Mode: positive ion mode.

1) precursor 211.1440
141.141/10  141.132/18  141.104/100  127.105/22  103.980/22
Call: Ion formula probably C11H19N2O2+. A better scan would help confirm this. RT 4.5 min.

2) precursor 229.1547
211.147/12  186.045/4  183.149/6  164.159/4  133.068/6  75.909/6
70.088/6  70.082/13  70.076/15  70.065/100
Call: Likely formula C11H20N2O3 ([M+H]+, ion C11H21N2O3+). Likely class: Carboxylic acids and derivatives. Estimated probability 0.81. RT 2.4 min.
Candidates for C11H20N2O3 [M+H]+, with the chance of each: Pro-ile, CCC(C)C(NC(=O)C1CCCN1)C(=O)O 31%; other 69%
Peaks: 70.065: C4H8N+; 183.149: C10H19N2O+ loss of CH2O2

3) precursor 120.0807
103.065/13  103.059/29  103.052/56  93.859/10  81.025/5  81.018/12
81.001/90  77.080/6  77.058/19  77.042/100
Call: The ion is C8H10N+. Much of the strong signal is not assigned to this ion. RT 1.9 min.

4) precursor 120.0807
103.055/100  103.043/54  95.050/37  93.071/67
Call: The ion is C8H10N+. A better scan would help confirm this. Much of the strong signal is not assigned to this ion. RT 1.6 min.

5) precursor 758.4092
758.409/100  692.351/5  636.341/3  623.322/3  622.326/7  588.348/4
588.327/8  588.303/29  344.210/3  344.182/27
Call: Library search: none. Ranked ion formulas (unconfirmed): C39H61NNaO12+ (score 0.13, explains 84%). RT 5.7 min.

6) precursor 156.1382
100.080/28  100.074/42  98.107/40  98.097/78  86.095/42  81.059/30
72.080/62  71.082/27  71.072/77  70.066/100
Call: Likely formula C9H17NO ([M+H]+, ion C9H18NO+). Estimated probability 0.82. RT 1.6 min.
Candidates for C9H17NO [M+H]+, with the chance of each: 2-(1-pyrrolidinyl)-3-pentanone, CCC(=O)C(C)N1CCCC1 19%; 1-[(2S)-1-methylpiperidin-2-yl]propan-2-one, CC(=O)CC1CCCCN1C 9%; other 72%
Peaks: 70.066: C4H8N+ loss of C5H10O; 72.080: C4H10N+ loss of C5H8O; 98.097: C6H12N+ loss of C3H6O

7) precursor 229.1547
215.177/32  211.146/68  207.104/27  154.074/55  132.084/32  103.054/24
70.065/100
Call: Ion formula probably C11H21N2O3+. Estimated probability 0.67. RT 4.4 min.
Peaks: 70.065: C4H8N+; 103.054: C8H7+; 154.074: C7H10N2O2+•

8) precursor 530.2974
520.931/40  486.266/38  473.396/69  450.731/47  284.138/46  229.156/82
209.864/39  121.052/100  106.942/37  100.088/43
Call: The ion is C27H40N5O6+. A better scan would help confirm this. RT 5.9 min.

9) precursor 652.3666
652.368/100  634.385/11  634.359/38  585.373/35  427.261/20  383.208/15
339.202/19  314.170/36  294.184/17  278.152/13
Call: Ion formula probably C30H50N7O9+. Estimated probability 0.55. RT 3.8 min.
Peaks: 294.184: C20H24NO+; 634.359: C30H48N7O8+ loss of H2O; 652.368: precursor

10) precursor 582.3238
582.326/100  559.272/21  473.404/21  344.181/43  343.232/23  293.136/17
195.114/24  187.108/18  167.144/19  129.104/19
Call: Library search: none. No formula scored well. RT 2.2 min.

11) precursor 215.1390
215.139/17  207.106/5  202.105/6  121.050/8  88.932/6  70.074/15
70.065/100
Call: Likely formula C10H18N2O3 ([M+H]+, ion C10H19N2O3+). Estimated probability 0.85. RT 3.6 min.
Candidates for C10H18N2O3 [M+H]+, with the chance of each: H-Pro-Val-OH, CC(C)C(NC(=O)C1CCCN1)C(=O)O 23%; other 77%
Peaks: 70.065: C4H8N+; 215.139: precursor

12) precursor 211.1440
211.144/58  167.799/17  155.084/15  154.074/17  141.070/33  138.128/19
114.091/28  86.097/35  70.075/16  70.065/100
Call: [M+H]+ of C11H18N2O2; a weak lead is Cyclo(proline-leucine), CC(C)CC1NC(=O)C2CCCN2C1=O or something close to it. Likely class: Carboxylic acids and derivatives. Estimated probability 0.67. RT 4.4 min.
Candidates for C11H18N2O2 [M+H]+, with the chance of each: Cyclo(proline-leucine), CC(C)CC1NC(=O)C2CCCN2C1=O 44%; other 56%
Peaks: 70.065: C4H8N+; 114.091: C6H12NO+ loss of C5H7NO; 138.128: C9H16N+ loss of C2H3NO2; 154.074: C7H10N2O2+•; 211.144: precursor

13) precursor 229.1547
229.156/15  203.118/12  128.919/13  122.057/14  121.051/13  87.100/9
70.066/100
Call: Likely formula C11H20N2O3 ([M+H]+, ion C11H21N2O3+). A better scan would help confirm this. Estimated probability 0.79. RT 4.5 min.
Candidates for C11H20N2O3 [M+H]+, with the chance of each: Pro-ile, CCC(C)C(NC(=O)C1CCCN1)C(=O)O 13%; other 87%
Peaks: 70.066: C4H8N+; 121.051: C7H7NO+•; 229.156: precursor

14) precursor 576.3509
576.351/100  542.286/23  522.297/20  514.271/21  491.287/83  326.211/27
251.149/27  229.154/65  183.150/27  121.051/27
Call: Ion formula probably C28H46N7O6+. A better scan would help confirm this. Estimated probability 0.78. RT 4.9 min.
Candidates for C28H45N7O6 [M+H]+, with the chance of each: CC(C)CC(NC(=O)C1CCCN1C(=O)C(CC(C)C)NC(=O)C(N)Cc1cnc[nH]1)C(=O)N1CCCC1C(=O)O 12%; CCC(C)C(NC(=O)C1CCCN1C(=O)C(NC(=O)C(N)Cc1cnc[nH]1)C(C)CC)C(=O)N1CCCC1C(=O)O (in silico) 6%; CC(C)CC(N)C(=O)NC(Cc1cnc[nH]1)C(=O)N1CCCC1C(=O)NC(CC(C)C)C(=O)N1CCCC1C(=O)O (in silico) 5%; other 77%
Peaks: 121.051: C5H5N4+; 183.150: C10H19N2O+; 229.154: C11H21N2O3+; 491.287: C25H39N4O6+ loss of C3H7N3; 522.297: C28H38N6O4+•; 576.351: precursor

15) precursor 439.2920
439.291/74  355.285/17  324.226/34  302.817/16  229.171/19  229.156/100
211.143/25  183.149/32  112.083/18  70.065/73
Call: Ion formula probably C22H39N4O5+. Estimated probability 0.50. RT 5.3 min.
Peaks: 70.065: C4H8N+; 183.149: C10H19N2O+; 211.143: C11H19N2O2+; 229.156: C14H19N3+•; 229.171: C15H21N2+; 324.226: C17H30N3O3+; 439.291: precursor

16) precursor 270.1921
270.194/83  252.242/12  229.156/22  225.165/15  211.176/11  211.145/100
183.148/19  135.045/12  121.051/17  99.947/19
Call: Ion formula probably C12H24N5O2+. A better scan would help confirm this. Estimated probability 0.64. RT 2.4 min.
Candidates for C12H23N5O2 [M+H]+, with the chance of each: cyclo(L-Leu-Arg), CC(C)CC1NC(=O)C(CCCNC(=N)N)NC1=O 25%; other 75%
Peaks: 121.051: C5H5N4+; 211.145: C11H19N2O2+ loss of CH5N3; 270.194: precursor

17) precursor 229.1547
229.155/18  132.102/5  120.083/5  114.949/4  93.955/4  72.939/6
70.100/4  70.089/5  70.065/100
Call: [M+H]+ of C11H20N2O3; a weak lead is Pro-ile, CCC(C)C(NC(=O)C1CCCN1)C(=O)O or something close to it. Likely class: Carboxylic acids and derivatives. Estimated probability 0.55. RT 4.7 min.
Candidates for C11H20N2O3 [M+H]+, with the chance of each: Pro-ile, CCC(C)C(NC(=O)C1CCCN1)C(=O)O 44%; other 56%
Peaks: 70.065: C4H8N+; 132.102: C6H14NO2+ loss of C5H7NO; 229.155: precursor

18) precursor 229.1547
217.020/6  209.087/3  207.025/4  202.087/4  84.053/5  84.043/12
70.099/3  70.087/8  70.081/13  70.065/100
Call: Likely formula C11H20N2O3 ([M+H]+, ion C11H21N2O3+). Estimated probability 0.75. RT 4.1 min.
Candidates for C11H20N2O3 [M+H]+, with the chance of each: Pro-ile, CCC(C)C(NC(=O)C1CCCN1)C(=O)O 14%; other 86%
Peaks: 70.065: C4H8N+

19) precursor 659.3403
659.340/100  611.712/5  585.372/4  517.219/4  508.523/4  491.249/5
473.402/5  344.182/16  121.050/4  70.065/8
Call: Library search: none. No formula scored well. RT 5.4 min.

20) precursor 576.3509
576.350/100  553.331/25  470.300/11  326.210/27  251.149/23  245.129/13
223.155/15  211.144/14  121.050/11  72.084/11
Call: Ion formula probably C28H46N7O6+. A better scan would help confirm this. Estimated probability 0.70. RT 4.8 min.
Candidates for C28H45N7O6 [M+H]+, with the chance of each: CC(C)CC(NC(=O)C1CCCN1C(=O)C(CC(C)C)NC(=O)C(N)Cc1cnc[nH]1)C(=O)N1CCCC1C(=O)O 9%; CC(C)CC(N)C(=O)NC(Cc1cnc[nH]1)C(=O)N1CCCC1C(=O)NC(CC(C)C)C(=O)N1CCCC1C(=O)O (in silico) 5%; CCC(C)C(NC(=O)C1CCCN1C(=O)C(NC(=O)C(N)Cc1cnc[nH]1)C(C)CC)C(=O)N1CCCC1C(=O)O (in silico) 4%; other 82%
Peaks: 211.144: C11H19N2O2+; 223.155: C11H19N4O+; 245.129: C14H17N2O2+; 576.350: precursor

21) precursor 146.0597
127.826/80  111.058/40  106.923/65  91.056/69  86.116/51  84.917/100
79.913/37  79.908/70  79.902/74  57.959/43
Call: Ion formula probably C9H8NO+. Much of the strong signal is not assigned to this ion. RT 2.8 min.

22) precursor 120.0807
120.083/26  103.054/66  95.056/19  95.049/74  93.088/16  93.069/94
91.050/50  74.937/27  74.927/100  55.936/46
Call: The ion is C8H10N+. May be an in-source fragment. Much of the strong signal is not assigned to this ion. RT 3.3 min.

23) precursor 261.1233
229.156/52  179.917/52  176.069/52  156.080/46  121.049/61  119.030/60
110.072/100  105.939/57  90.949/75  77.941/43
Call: The ion is C14H17N2O3+. A better scan would help confirm this. Much of the strong signal is not assigned to this ion. RT 3.3 min.

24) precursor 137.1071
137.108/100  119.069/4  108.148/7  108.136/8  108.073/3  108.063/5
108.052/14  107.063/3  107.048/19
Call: Ion formula probably C8H13N2+. A better scan would help confirm this. RT 2.9 min.

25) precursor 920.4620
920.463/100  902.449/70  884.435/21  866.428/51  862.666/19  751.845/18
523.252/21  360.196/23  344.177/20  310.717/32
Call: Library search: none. No formula scored well. Neutral losses: H2O to 902.449, 3 H2O to 866.428. RT 5.6 min.

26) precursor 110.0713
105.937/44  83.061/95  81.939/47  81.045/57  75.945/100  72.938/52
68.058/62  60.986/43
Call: Likely formula C5H7N3 ([M+H]+, ion C5H8N3+). Much of the strong signal is not assigned to this ion. RT 1.4 min.

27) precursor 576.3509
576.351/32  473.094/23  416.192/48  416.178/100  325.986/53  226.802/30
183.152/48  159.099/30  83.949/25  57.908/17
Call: Ion formula probably C28H46N7O6+. A better scan would help confirm this. RT 4.9 min.

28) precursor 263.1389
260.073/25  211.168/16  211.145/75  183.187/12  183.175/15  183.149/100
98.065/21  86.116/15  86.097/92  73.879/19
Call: Ion formula probably C14H19N2O3+. A better scan would help confirm this. RT 4.4 min.

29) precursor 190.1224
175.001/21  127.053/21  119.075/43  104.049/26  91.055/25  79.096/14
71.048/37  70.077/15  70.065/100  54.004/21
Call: Likely formula C12H15NO ([M+H]+, ion C12H16NO+). Estimated probability 0.75. RT 2.9 min.
Peaks: 70.065: C4H8N+; 71.048: C4H7O+; 91.055: C7H7+ loss of C5H9NO; 104.049: C7H6N+ loss of C5H10O; 127.053: C10H7+ loss of C2H9NO

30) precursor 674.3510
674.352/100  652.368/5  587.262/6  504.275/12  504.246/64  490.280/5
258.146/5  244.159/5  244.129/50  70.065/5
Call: Ion formula probably C32H48N7O9+. Estimated probability 0.54. RT 3.9 min.
Candidates for C32H47N7O9 [M+H]+, with the chance of each: CC(N)C(=O)NC(C(=O)N1CCCC1C(=O)NC(Cc1ccc(O)cc1)C(=O)N1CCCC1C(=O)NC(CCC(N)=O)C(=O)O)C(C)C 19%; other 81%
Peaks: 70.065: C4H8N+; 258.146: C12H16N7+; 674.352: precursor

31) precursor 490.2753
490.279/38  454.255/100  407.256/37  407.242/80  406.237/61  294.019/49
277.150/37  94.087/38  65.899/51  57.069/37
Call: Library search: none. No formula scored well. Neutral losses: 2 H2O to 454.255. RT 4.0 min.

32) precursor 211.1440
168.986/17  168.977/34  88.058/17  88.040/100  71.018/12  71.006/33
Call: Likely formula C11H18N2O2 ([M+H]+, ion C11H19N2O2+). Much of the strong signal is not assigned to this ion. RT 4.4 min.

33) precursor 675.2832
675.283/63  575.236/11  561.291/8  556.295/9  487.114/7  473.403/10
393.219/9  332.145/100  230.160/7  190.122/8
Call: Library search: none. No formula scored well. RT 2.9 min.

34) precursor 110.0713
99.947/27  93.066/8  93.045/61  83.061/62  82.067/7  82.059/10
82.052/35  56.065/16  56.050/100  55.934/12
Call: Likely formula C5H7N3 ([M+H]+, ion C5H8N3+). A better scan would help confirm this. Estimated probability 0.92. RT 1.3 min.
Peaks: 56.050: C3H6N+ loss of C2H2N2; 83.061: C4H7N2+ loss of HCN; 93.045: C5H5N2+ loss of NH3

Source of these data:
Sample origin: Bacillus subtilis
Instrument: 6545 Q-TOF LC/MS
Preparation in this study: Culture extracts analysed by LC-MS/MS on an Agilent 6545 Q-TOF.
Run details: strain: NCIB 3610
Study: Bacillus subtilis 3610 TTC induction preliminary results v1
